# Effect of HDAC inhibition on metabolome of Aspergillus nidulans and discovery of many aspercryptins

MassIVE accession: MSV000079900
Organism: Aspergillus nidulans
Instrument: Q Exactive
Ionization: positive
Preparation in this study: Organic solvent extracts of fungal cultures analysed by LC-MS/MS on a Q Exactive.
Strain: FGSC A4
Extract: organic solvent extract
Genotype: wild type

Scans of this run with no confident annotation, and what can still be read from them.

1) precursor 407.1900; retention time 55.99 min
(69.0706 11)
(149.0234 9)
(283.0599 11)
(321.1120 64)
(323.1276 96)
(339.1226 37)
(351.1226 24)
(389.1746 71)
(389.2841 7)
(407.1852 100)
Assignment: By mass alone: 69.0706 C5H9+.

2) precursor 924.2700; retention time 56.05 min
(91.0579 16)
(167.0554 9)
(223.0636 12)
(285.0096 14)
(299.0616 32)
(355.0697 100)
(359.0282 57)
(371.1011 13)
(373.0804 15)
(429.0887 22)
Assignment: Reads as siloxane background ion. Confidence 0.95.

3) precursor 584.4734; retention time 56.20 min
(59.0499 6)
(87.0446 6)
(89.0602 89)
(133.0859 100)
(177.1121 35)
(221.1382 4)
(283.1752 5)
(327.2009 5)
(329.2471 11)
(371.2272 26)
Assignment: [M+NH4]+ of C30H62O9; a weak lead is CCCCCCCCCCCCCCOCCOCCOCCOCCOCCOCCOCCOCCO or something close to it. Likely class: Organooxygen compounds. Confidence 0.58.
Chance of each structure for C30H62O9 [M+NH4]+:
  CCCCCCCCCCCCCCOCCOCCOCCOCCOCCOCCOCCOCCO, p=58%
  something else, p=42%
Peak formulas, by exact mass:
  59.0499 C3H7O+
  87.0446 C4H7O2+
  89.0602 C4H9O2+
  133.0859 C6H13O3+
  177.1121 C8H17O4+
  221.1382 C10H21O5+
  283.1752 C12H27O7+
  327.2009 C14H31O8+
  371.2272 C16H35O9+

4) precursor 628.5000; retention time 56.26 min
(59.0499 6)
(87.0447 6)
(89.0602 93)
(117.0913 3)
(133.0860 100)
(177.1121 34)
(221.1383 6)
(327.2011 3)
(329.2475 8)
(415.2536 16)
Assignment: Ion C32H70NO10+, likely [M+NH4]+ of C32H66O10; structure open. Likely class: Organooxygen compounds. Confidence 0.93.
Chance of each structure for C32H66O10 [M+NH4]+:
  CCCCCCCCCCCCCCOCCOCCOCCOCCOCCOCCOCCOCCOCCO, p=30%
  something else, p=70%
Peak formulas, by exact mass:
  59.0499 C3H7O+
  87.0447 C4H7O2+
  89.0602 C4H9O2+
  133.0860 C6H13O3+
  177.1121 C8H17O4+
  221.1383 C10H21O5+
  329.2475 C22H33O2+
  415.2536 C18H39O10+

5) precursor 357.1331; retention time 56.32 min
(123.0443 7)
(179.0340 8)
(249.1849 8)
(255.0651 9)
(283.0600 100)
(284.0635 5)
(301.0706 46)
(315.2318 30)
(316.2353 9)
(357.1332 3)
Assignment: Ion C20H21O6+, likely [M+H]+ of C20H20O6; structure open. Confidence 0.83.
Peak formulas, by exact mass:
  123.0443 C7H7O2+
  179.0340 C9H7O4+ (C11H14O2 lost)
  255.0651 C15H11O4+ (C5H10O2 lost)
  283.0600 C16H11O5+ (C4H10O lost)
  301.0706 C16H13O6+ (C4H8 lost)
  357.1332 C20H21O6+ (precursor)

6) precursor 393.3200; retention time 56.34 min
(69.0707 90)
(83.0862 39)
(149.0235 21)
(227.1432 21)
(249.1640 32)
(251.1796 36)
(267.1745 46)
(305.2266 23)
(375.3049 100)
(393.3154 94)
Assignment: By mass alone: 83.0862 C6H11+, 69.0707 C5H9+.

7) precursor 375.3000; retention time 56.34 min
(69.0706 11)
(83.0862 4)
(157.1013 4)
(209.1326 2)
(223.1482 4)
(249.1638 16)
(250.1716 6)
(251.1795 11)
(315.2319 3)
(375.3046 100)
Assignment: By mass alone: 157.1013 C12H13+, 83.0862 C6H11+, 69.0706 C5H9+. Candidate ion formulas, none certain: C23H39N2O2+ (score 0.09, explains 50%).

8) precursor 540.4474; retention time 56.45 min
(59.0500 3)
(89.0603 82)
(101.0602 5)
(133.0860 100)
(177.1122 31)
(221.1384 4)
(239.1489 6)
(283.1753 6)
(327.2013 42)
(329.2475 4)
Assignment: [M+NH4]+ of C28H58O8; a weak lead is CCCCCCCCCCCCCCOCCOCCOCCOCCOCCOCCOCCO or something close to it. Confidence 0.60.
Chance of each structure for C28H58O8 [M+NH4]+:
  CCCCCCCCCCCCCCOCCOCCOCCOCCOCCOCCOCCO, p=60%
  something else, p=40%
Peak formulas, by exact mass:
  101.0602 C5H9O2+
  239.1489 C10H23O6+
  283.1753 C12H27O7+
  327.2013 C14H31O8+

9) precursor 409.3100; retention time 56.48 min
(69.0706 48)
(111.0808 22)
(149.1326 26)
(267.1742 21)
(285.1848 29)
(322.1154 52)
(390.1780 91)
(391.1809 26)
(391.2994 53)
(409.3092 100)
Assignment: The ion is C28H41O2+. Confidence 1.00.
Peak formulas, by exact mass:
  69.0706 C5H9+
  111.0808 C7H11O+
  149.1326 C11H17+
  267.1742 C19H23O+ (C9H18O lost)
  285.1848 C19H25O2+ (C9H16 lost)
  391.2994 C28H39O+ (H2O lost)
  409.3092 C28H41O2+ (precursor)

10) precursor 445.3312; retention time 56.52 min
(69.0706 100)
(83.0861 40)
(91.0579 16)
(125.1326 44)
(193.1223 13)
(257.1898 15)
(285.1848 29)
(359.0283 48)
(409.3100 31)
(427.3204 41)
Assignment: Ion C28H45O4+, likely [M+H]+ of C28H44O4; structure open. Confidence 0.80.
Peak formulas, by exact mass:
  69.0706 C5H9+
  83.0861 C6H11+
  125.1326 C9H17+
  193.1223 C12H17O2+
  257.1898 C18H25O+ (C10H20O3 lost)
  285.1848 C19H25O2+ (C9H20O2 lost)
  409.3100 C28H41O2+ (2 H2O lost)
  427.3204 C28H43O3+ (H2O lost)

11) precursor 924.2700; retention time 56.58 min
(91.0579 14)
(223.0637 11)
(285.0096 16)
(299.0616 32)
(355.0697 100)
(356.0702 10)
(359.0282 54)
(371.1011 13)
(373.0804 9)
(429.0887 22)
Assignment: Reads as siloxane background ion. Confidence 0.95.

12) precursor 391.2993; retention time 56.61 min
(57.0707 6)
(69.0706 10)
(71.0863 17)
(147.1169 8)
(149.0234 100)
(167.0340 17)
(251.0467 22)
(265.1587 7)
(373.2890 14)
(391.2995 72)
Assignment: Tentative composition C28H39O+. This ion alone may not settle the call. Some main peaks are unassigned, so the spectrum may be mixed.

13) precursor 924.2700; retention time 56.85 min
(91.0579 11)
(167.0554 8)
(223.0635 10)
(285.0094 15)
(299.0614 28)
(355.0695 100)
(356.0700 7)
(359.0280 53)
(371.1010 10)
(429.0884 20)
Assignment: Reads as siloxane background ion. Confidence 0.95.

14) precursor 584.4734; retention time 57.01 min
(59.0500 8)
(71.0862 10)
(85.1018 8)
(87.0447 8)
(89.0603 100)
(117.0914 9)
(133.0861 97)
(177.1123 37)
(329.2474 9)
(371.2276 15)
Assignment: [M+NH4]+ of C30H62O9; a weak lead is CCCCCCCCCCCCCCOCCOCCOCCOCCOCCOCCOCCOCCO or something close to it. Confidence 0.63.
Chance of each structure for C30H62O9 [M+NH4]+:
  CCCCCCCCCCCCCCOCCOCCOCCOCCOCCOCCOCCOCCO, p=63%
  something else, p=37%
Peak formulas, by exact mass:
  59.0500 C3H7O+
  71.0862 C5H11+
  85.1018 C6H13+
  87.0447 C4H7O2+
  89.0603 C4H9O2+
  117.0914 C6H13O2+
  133.0861 C6H13O3+
  177.1123 C8H17O4+
  371.2276 C16H35O9+

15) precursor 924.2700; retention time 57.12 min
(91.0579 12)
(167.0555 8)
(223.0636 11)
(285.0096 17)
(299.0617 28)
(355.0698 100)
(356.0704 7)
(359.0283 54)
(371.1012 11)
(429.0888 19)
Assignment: Reads as siloxane background ion. Confidence 0.95.

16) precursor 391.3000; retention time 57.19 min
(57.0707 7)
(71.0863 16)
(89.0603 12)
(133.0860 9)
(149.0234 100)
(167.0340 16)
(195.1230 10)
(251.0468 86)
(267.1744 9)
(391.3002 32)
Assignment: By mass alone: 89.0603 C4H9O2+, 71.0863 C5H11+, 57.0707 C4H9+.

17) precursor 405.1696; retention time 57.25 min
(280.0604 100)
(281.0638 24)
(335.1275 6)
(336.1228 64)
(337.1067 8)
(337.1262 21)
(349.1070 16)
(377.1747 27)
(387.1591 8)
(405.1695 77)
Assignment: Tentative composition C25H25O5+. Some main peaks are unassigned, so the spectrum may be mixed.

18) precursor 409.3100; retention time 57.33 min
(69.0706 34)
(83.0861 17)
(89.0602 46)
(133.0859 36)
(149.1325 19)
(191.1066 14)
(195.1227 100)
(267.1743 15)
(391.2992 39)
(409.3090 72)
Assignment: The ion is C28H41O2+. This scan alone may not settle the call. Confidence 0.97.
Peak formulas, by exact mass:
  69.0706 C5H9+
  83.0861 C6H11+
  149.1325 C11H17+
  191.1066 C12H15O2+
  267.1743 C19H23O+ (C9H18O lost)
  391.2992 C28H39O+ (H2O lost)
  409.3090 C28H41O2+ (precursor)

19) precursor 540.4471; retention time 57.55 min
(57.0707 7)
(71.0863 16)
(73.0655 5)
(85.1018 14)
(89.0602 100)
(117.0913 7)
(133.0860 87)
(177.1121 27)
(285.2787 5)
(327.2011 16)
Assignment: [M+NH4]+ of C28H58O8; a weak lead is CCCCCCCCCCCCCCOCCOCCOCCOCCOCCOCCOCCO or something close to it. Confidence 0.57.
Chance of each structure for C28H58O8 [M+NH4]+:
  CCCCCCCCCCCCCCOCCOCCOCCOCCOCCOCCOCCO, p=57%
  something else, p=43%
Peak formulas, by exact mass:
  57.0707 C4H9+
  71.0863 C5H11+
  73.0655 C4H9O+
  85.1018 C6H13+
  117.0913 C6H13O2+
  285.2787 C18H37O2+
  327.2011 C14H31O8+

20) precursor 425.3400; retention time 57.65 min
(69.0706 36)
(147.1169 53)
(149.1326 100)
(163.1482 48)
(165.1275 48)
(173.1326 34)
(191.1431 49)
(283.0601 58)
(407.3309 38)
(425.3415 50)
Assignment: Tentative composition C29H45O2+. Confidence 0.79.
Peak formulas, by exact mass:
  69.0706 C5H9+
  147.1169 C11H15+
  149.1326 C11H17+
  163.1482 C12H19+
  165.1275 C11H17O+
  173.1326 C13H17+
  191.1431 C13H19O+
  407.3309 C29H43O+ (H2O lost)
  425.3415 C29H45O2+ (precursor)

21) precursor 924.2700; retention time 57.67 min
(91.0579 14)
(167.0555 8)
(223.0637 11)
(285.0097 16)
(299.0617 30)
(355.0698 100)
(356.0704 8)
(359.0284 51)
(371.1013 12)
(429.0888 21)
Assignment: Reads as siloxane background ion. Confidence 0.95.

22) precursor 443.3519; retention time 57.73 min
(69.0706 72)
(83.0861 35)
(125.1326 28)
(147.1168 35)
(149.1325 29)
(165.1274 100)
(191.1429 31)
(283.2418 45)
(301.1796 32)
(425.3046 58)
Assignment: Tentative composition C29H47O3+. This ion alone may not settle the call. Confidence 0.72.
Peak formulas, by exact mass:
  69.0706 C5H9+
  83.0861 C6H11+
  125.1326 C9H17+
  147.1168 C11H15+
  149.1325 C11H17+
  165.1274 C11H17O+
  191.1429 C13H19O+
  283.2418 C21H31+ (C8H16O3 lost)
  301.1796 C19H25O3+ (C10H22 lost)

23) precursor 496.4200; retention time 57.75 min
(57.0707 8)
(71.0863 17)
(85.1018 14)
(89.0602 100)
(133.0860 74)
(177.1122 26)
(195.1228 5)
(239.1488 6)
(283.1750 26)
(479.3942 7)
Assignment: [M+NH4]+ of C26H54O7; a weak lead is 3,6,9,12,15,18-Hexaoxadotriacontan-1-ol, CCCCCCCCCCCCCCOCCOCCOCCOCCOCCOCCO or something close to it. Confidence 0.57.
Chance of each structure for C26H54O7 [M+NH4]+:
  3,6,9,12,15,18-Hexaoxadotriacontan-1-ol, CCCCCCCCCCCCCCOCCOCCOCCOCCOCCOCCO, p=57%
  something else, p=43%
Peak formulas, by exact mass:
  57.0707 C4H9+
  71.0863 C5H11+
  85.1018 C6H13+
  195.1228 C8H19O5+
  239.1488 C10H23O6+
  283.1750 C12H27O7+
  479.3942 C26H55O7+ (NH3 lost)

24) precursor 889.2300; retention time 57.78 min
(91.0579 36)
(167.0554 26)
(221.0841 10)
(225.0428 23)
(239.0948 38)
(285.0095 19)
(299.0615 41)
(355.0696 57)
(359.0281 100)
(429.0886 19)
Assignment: Reads as siloxane background ion. Confidence 0.95.

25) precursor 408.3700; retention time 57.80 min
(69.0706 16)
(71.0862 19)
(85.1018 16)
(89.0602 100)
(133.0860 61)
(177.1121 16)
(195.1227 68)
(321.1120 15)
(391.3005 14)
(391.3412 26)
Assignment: [M+NH4]+ of C22H46O5; a weak lead is 2-[2-[2-(2-tetradecoxyethoxy)ethoxy]ethoxy]ethanol, CCCCCCCCCCCCCCOCCOCCOCCOCCO or something close to it. Likely class: Organooxygen compounds. Confidence 0.65.
Chance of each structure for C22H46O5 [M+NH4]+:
  2-[2-[2-(2-tetradecoxyethoxy)ethoxy]ethoxy]ethanol, CCCCCCCCCCCCCCOCCOCCOCCOCCO, p=65%
  something else, p=35%
Peak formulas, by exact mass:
  69.0706 C5H9+
  71.0862 C5H11+
  85.1018 C6H13+
  195.1227 C8H19O5+
  391.3412 C22H47O5+ (NH3 lost)

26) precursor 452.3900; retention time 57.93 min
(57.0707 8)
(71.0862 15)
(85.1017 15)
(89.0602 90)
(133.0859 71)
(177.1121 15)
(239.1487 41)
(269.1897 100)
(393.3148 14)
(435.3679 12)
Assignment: By mass alone: 89.0602 C4H9O2+, 85.1017 C6H13+, 71.0862 C5H11+, 57.0707 C4H9+.

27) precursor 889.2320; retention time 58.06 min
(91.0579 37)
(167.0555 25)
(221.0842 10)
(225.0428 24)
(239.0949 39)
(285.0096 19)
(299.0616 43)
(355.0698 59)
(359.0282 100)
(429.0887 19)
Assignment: Reads as siloxane background ion. Confidence 0.95.

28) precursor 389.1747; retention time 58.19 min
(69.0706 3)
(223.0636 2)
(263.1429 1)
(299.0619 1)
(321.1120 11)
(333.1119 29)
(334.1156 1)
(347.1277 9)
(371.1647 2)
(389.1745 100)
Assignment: Tentative composition C25H25O4+. Confidence 0.67.
Peak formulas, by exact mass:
  69.0706 C5H9+
  263.1429 C19H19O+ (C6H6O3 lost)
  321.1120 C20H17O4+ (C5H8 lost)
  333.1119 C21H17O4+ (C4H8 lost)
  347.1277 C22H19O4+ (C3H6 lost)
  371.1647 C25H23O3+ (H2O lost)
  389.1745 C25H25O4+ (precursor)

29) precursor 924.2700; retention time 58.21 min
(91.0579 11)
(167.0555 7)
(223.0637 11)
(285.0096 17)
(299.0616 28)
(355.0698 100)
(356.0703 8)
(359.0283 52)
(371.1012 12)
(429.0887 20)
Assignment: Reads as siloxane background ion. Confidence 0.95.

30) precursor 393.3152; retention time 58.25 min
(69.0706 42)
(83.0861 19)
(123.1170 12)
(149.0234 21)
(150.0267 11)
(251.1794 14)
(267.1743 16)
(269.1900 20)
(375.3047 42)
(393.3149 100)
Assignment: The ion is C28H41O+. This scan alone may not settle the call. Confidence 0.95.
Peak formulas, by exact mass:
  69.0706 C5H9+
  83.0861 C6H11+
  123.1170 C9H15+
  251.1794 C19H23+ (C9H18O lost)
  267.1743 C19H23O+ (C9H18 lost)
  269.1900 C19H25O+ (C9H16 lost)
  375.3047 C28H39+ (H2O lost)
  393.3149 C28H41O+ (precursor)
